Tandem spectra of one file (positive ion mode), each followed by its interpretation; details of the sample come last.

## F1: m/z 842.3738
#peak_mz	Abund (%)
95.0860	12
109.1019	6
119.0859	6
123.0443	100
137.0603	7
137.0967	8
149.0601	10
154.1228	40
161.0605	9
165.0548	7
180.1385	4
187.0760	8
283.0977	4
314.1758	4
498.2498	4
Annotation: Small ions: 154.1228 C9H16NO+, 137.0967 C9H13O+, 137.0603 C8H9O2+, 123.0443 C7H7O2+, 119.0859 C9H11+, 109.1019 C8H13+, 95.0860 C7H11+. RT = 229 s

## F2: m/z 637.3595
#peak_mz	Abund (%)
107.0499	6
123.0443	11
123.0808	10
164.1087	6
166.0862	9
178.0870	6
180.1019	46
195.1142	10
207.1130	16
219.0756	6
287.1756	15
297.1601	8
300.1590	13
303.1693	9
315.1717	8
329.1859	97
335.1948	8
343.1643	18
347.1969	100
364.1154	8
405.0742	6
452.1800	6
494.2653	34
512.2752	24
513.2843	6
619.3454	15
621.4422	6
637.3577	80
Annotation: Ranked ion formulas (unconfirmed): C35H49N4O7+ (score 0.29, explains 88%). Small ions: 123.0808 C8H11O+, 123.0443 C7H7O2+. RT = 231 s

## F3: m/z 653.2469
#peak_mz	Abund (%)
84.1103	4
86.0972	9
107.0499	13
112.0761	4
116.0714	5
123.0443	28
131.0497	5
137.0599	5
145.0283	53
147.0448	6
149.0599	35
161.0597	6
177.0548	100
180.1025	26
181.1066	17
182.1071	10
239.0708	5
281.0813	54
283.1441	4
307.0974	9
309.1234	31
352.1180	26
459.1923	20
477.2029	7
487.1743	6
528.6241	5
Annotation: Ranked ion formulas (unconfirmed): C35H38N2NaO9+ (score 0.20, explains 85%). Small ions: 123.0443 C7H7O2+. RT = 230 s

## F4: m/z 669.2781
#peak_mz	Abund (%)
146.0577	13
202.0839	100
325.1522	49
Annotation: Ranked ion formulas (unconfirmed): C36H42N2NaO9+ (score 0.36, explains 96%). RT = 228 s

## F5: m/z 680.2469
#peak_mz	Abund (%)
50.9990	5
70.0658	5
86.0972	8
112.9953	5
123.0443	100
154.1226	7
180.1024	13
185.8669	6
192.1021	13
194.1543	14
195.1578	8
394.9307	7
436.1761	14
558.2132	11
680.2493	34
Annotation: Small ions: 154.1226 C9H16NO+, 123.0443 C7H7O2+, 70.0658 C4H8N+. RT = 229 s

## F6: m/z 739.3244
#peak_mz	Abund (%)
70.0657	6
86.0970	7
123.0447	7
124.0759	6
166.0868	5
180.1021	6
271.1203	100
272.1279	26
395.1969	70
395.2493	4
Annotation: Small ions: 166.0868 C9H12NO2+, 124.0759 C7H10NO+, 123.0447 C7H7O2+, 86.0970 C5H12N+, 70.0657 C4H8N+. RT = 227 s

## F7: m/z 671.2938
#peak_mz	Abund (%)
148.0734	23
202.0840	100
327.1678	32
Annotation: Ranked ion formulas (unconfirmed): C36H44N2NaO9+ (score 0.32, explains 92%). RT = 232 s

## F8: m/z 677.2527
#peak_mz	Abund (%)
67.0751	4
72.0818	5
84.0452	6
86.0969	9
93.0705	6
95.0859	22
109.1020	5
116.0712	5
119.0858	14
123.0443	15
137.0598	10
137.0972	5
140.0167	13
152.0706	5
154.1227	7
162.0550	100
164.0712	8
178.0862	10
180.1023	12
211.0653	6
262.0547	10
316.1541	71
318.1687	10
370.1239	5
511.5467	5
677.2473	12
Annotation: Ranked ion formulas (unconfirmed): C36H41N2O9S+ (score 0.10, explains 86%). Small ions: 154.1227 C9H16NO+, 123.0443 C7H7O2+, 119.0858 C9H11+, 116.0712 C5H10NO2+, 95.0859 C7H11+, 93.0705 C7H9+, 86.0969 C5H12N+. RT = 222 s

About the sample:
Organism or sample type: Homo sapiens
Acquired on: Q Exactive
Extract: methanol-water (1:1)
Clinical group: rheumatoid arthritis
Method: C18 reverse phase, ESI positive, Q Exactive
Time: visit T1
Material: feces
Treatment: anti-inflammatory diet
Study: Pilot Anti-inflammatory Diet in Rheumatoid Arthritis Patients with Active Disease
